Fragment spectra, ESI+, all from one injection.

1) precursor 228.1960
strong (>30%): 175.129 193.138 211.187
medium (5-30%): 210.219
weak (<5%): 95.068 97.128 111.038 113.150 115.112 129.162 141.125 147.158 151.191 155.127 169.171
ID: The ion is C13H26NO2+. This scan alone may not settle the call. Much of the strong signal is not assigned to this ion. RT = 620 s

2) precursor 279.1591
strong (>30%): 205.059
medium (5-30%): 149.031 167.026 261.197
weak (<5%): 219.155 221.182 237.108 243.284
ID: The ion is C16H23O4+. This scan alone may not settle the call. Much of the strong signal is not assigned to this ion. RT = 629 s

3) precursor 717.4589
strong (>30%): 700.432 [C42H58N3O6+ (loss of NH3)]
medium (5-30%): 191.122 532.125 644.382 [C39H52N2O6+•] 699.500
weak (<5%): 410.142 508.294 588.251 643.767
ID: [M+NH4]+ of C42H57N3O6, probably Antioxidant TH-1790, Cc1cc(C(C)(C)C)c(O)c(C)c1Cn1c(=O)n(Cc2c(C)cc(C(C)(C)C)c(O)c2C)c(=O)n(Cc2c(C)cc(C(C)(C)C)c(O)c2C)c1=O. This scan alone may not settle the call. Confidence 0.76. RT = 634 s.
Chance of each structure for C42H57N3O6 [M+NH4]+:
  Antioxidant TH-1790, Cc1cc(C(C)(C)C)c(O)c(C)c1Cn1c(=O)n(Cc2c(C)cc(C(C)(C)C)c(O)c2C)c(=O)n(Cc2c(C)cc(C(C)(C)C)c(O)c2C)c1=O, p=0.76
  not listed, p=0.24

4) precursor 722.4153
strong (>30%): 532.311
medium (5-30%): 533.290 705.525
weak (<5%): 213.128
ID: [M+Na]+ of C42H57N3O6; best candidate, uncertain: Antioxidant TH-1790, Cc1cc(C(C)(C)C)c(O)c(C)c1Cn1c(=O)n(Cc2c(C)cc(C(C)(C)C)c(O)c2C)c(=O)n(Cc2c(C)cc(C(C)(C)C)c(O)c2C)c1=O. Likely class: Benzene and substituted derivatives. This scan alone may not settle the call. Confidence 0.53. RT = 640 s.
Chance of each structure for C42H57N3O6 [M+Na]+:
  Antioxidant TH-1790, Cc1cc(C(C)(C)C)c(O)c(C)c1Cn1c(=O)n(Cc2c(C)cc(C(C)(C)C)c(O)c2C)c(=O)n(Cc2c(C)cc(C(C)(C)C)c(O)c2C)c1=O, p=0.53
  CCc1cc(Cn2c(=O)n(Cc3cc(CC)c(O)c(C(C)(C)C)c3)c(=O)n(Cc3cc(CC)c(O)c(C(C)(C)C)c3)c2=O)cc(C(C)(C)C)c1O, p=0.03
  CC(C)c1cc(Cn2c(=O)n(Cc3cc(C(C)C)c(O)c(C(C)C)c3)c(=O)n(Cc3cc(C(C)C)c(O)c(C(C)C)c3)c2=O)cc(C(C)C)c1O, p=0.03
  not listed, p=0.41

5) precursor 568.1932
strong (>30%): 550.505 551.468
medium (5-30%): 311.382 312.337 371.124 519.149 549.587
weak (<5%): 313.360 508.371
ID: Reads as siloxane background ion. This scan alone may not settle the call. Confidence 0.93. RT = 671 s

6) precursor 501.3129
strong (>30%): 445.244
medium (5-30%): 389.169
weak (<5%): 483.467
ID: Best ion formula, uncertain: C30H46O4P+. This scan alone may not settle the call. Much of the strong signal is not assigned to this ion. RT = 691 s

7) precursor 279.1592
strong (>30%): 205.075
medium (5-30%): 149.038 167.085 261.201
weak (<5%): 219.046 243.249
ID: The ion is C16H23O4+. This scan alone may not settle the call. Much of the strong signal is not assigned to this ion. RT = 695 s

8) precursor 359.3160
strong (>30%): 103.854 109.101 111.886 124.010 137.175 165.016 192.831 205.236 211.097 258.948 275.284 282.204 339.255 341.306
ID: Likely formula C21H42O4 ([M+H]+, ion C21H43O4+). RT = 703 s

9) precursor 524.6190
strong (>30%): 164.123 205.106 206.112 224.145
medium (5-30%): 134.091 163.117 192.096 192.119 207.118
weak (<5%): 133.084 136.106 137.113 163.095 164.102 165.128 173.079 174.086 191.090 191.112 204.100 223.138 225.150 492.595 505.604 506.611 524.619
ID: Reads as inorganic or metal-containing ion. This scan alone may not settle the call. Confidence 0.78. RT = 706 s

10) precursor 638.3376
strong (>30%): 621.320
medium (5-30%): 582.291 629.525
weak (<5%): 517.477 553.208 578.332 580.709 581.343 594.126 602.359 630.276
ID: Best ion formula, uncertain: C33H54NO7P2+. This ion alone may not settle the call. RT = 723 s

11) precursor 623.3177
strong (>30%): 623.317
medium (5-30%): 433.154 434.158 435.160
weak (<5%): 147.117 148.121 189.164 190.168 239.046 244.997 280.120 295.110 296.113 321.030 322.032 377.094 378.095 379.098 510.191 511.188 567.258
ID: Best ion formula, uncertain: C33H51O7P2+. The selected precursor is its M+2 isotope peak. RT = 725 s

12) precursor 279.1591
strong (>30%): 149.024 [C8H5O3+ (loss of C8H18O)]
medium (5-30%): 279.158 [C16H23O4+ precursor]
weak (<5%): 109.102 137.956 140.143 165.193 167.819 182.873 191.107 218.744 261.145
ID: [M+H]+ of C16H22O4; a weak lead is Dibutyl phthalate, CCCCOC(=O)c1ccccc1C(=O)OCCCC or something close to it. Likely class: Benzene and substituted derivatives. Confidence 0.51. RT = 745 s.
Chance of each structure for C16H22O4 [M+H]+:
  Dibutyl phthalate, CCCCOC(=O)c1ccccc1C(=O)OCCCC, p=0.51
  Diisobutyl phthalate, CC(C)COC(=O)c1ccccc1C(=O)OCC(C)C, p=0.07
  MEHP, CCCCC(CC)COC(=O)c1ccccc1C(=O)O, p=0.05
  not listed, p=0.37

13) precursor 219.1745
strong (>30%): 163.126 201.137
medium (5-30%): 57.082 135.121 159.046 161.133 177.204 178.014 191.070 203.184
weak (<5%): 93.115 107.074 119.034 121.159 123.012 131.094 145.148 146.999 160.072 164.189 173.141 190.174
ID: Best ion formula, uncertain: C15H23O+. This scan alone may not settle the call. RT = 751 s

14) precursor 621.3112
strong (>30%): 621.312 [C33H51O7P2+ precursor]
medium (5-30%): 117.010 377.093 [C15H23O7P2+] 509.186 [C25H35O7P2+ (loss of C8H16)] 535.239 [C28H41O6P2+ (loss of C5H10O)] 565.249 [C29H43O7P2+ (loss of C4H8)]
weak (<5%): 147.021 [C5H8O3P+] 307.111 [C16H20O4P+] 321.030 [C11H15O7P2+] 359.142 363.173 [C20H28O4P+] 397.061 419.237 433.155 [C19H31O7P2+ (loss of C14H20)] 453.124 [C21H27O7P2+ (loss of C12H24)] 479.176 [C24H33O6P2+ (loss of C9H18O)] 591.301 [C32H49O6P2+ (loss of CH2O)]
ID: Likely formula C33H50O7P2 ([M+H]+, ion C33H51O7P2+). This scan alone may not settle the call. Confidence 0.86. RT = 772 s.
Chance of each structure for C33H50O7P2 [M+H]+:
  CC(C)(C)c1ccc(OP2OCC3(CO2)COP(=O)(Oc2ccc(C(C)(C)C)cc2C(C)(C)C)OC3)c(C(C)(C)C)c1, p=0.29
  CC(C)(C)c1ccc(OP2(=O)OCC3(CO2)COP(=O)(c2ccc(C(C)(C)C)cc2C(C)(C)C)OC3)c(C(C)(C)C)c1 (in silico), p=0.03
  not listed, p=0.68

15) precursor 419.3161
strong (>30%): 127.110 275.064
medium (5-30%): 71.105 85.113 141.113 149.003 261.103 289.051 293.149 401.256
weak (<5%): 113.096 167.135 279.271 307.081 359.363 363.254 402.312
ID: The ion is C26H43O4+. This scan alone may not settle the call. Much of the strong signal is not assigned to this ion. RT = 782 s

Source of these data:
Instrument: LTQ Velos ETD
Run type: pooled QC
Method: lipidomics LC-MS/MS positive mode
Dataset: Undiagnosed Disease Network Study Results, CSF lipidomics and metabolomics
